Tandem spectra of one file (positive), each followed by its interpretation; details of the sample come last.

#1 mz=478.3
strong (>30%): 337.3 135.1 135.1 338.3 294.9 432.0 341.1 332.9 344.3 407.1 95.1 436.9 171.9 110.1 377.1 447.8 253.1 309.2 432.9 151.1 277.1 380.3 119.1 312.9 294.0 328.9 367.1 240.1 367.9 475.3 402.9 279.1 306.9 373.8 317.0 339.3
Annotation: Best ion formula, uncertain: C23H45NO7P+. This scan alone may not settle the call. RT = 5.9 min

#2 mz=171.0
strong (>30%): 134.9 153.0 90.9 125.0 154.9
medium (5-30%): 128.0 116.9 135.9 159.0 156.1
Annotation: Reads as inorganic or metal-containing ion. RT = 6.0 min

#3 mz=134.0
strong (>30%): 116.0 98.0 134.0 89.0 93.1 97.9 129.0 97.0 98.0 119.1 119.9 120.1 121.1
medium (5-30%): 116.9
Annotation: Reads as inorganic or metal-containing ion. This scan alone may not settle the call. RT = 6.0 min

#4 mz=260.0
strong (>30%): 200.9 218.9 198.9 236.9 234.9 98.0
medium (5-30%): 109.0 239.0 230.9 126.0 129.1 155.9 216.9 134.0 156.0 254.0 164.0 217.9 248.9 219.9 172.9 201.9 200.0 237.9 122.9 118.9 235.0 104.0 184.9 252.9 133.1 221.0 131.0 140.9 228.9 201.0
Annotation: Reads as inorganic or metal-containing ion. RT = 6.0 min

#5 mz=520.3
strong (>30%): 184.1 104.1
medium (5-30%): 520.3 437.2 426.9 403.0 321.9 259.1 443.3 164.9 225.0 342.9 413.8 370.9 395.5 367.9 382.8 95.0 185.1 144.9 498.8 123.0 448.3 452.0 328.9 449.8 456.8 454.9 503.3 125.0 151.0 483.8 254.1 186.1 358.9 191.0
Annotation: Tentatively the lipid LPC 18:2 (C26H50NO7P, [M+H]+). RT = 6.1 min

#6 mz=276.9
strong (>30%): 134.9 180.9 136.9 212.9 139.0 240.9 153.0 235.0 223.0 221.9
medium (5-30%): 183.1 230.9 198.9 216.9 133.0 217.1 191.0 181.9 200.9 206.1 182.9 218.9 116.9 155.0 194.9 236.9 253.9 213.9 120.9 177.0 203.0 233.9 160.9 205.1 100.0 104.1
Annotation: Reads as inorganic or metal-containing ion. RT = 6.1 min

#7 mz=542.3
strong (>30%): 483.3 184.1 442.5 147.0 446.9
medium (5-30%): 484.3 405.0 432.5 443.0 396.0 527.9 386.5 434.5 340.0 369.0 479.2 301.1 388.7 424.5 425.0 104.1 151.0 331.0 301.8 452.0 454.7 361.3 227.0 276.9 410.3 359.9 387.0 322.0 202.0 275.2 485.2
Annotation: Best ion formula, uncertain: C28H49NO7P+. RT = 6.1 min

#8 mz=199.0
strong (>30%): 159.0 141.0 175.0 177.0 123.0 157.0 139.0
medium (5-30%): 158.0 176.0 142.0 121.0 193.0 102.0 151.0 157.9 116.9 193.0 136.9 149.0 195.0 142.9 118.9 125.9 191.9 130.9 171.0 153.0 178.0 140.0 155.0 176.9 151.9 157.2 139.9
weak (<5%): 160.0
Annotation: Reads as inorganic or metal-containing ion. RT = 6.1 min

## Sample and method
Organism or sample type: Homo sapiens
MS platform: maXis
Method: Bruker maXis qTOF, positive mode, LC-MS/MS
Extract: ethyl acetate then methanol
Clinical group: cystic fibrosis
Material: sputum
Dataset: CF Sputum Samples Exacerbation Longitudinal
